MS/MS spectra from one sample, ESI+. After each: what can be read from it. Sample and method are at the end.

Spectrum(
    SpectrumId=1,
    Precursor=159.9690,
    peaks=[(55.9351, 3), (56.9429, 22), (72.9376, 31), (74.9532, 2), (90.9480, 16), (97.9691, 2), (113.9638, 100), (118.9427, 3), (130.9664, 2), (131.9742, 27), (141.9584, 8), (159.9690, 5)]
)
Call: Reads as inorganic or metal-containing ion. Estimated probability 0.80. RT = 7.1 min

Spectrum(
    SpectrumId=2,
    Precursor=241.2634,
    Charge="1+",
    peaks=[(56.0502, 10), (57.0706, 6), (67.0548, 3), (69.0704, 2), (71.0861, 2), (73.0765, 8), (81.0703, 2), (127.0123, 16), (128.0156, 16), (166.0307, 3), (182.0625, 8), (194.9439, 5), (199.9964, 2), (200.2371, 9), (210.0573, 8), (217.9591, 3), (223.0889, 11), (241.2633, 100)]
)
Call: By mass alone: 73.0765 C3H9N2+, 71.0861 C5H11+, 69.0704 C5H9+, 57.0706 C4H9+, 56.0502 C3H6N+. RT = 7.2 min

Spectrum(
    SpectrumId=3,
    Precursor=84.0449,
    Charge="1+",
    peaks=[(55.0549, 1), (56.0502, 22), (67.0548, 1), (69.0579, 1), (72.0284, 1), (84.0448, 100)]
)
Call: Losses from the precursor: CO to 56.0502. Likely formula C4H5NO ([M+H]+, ion C4H6NO+). Estimated probability 0.80. RT = 7.2 min

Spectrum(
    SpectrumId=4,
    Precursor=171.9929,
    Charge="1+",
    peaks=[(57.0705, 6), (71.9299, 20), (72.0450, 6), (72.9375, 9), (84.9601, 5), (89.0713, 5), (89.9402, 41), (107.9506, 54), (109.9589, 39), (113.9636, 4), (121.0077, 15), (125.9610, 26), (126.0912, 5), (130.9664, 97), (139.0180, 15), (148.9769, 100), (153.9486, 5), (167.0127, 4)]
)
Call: Reads as inorganic or metal-containing ion. Estimated probability 0.80. RT = 7.2 min

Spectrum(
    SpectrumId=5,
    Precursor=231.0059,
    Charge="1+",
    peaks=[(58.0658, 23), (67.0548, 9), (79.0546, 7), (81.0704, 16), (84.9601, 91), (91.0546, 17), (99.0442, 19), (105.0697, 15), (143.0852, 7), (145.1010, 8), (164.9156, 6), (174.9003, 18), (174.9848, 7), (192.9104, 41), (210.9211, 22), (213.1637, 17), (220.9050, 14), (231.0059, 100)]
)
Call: By mass alone: 99.0442 C5H7O2+, 91.0546 C7H7+, 79.0546 C6H7+, 67.0548 C5H7+. RT = 7.1 min

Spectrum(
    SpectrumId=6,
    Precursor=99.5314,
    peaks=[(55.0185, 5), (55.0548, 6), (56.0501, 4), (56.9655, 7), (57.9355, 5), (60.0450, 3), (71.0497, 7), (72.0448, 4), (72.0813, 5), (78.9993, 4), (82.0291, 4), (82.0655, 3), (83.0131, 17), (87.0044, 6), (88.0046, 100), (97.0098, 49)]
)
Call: Unassigned. RT = 7.1 min

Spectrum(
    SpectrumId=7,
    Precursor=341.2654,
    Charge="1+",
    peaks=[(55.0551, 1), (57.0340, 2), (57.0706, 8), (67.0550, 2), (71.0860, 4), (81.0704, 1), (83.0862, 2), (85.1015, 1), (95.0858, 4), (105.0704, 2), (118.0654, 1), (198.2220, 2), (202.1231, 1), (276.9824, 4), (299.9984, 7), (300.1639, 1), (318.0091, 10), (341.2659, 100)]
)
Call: Ion formula probably C18H38NaO4+. This ion alone may not settle the call. RT = 7.1 min

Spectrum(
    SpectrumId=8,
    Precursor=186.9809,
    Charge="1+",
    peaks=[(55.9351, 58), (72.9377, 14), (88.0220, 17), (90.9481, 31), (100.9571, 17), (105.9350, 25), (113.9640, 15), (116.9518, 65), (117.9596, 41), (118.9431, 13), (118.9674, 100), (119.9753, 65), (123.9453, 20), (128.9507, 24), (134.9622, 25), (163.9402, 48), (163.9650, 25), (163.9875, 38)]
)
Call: Reads as inorganic or metal-containing ion. Estimated probability 0.80. RT = 7.2 min

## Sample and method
MS platform: q-exactive plus
Run details: run type: pooled QC
Study: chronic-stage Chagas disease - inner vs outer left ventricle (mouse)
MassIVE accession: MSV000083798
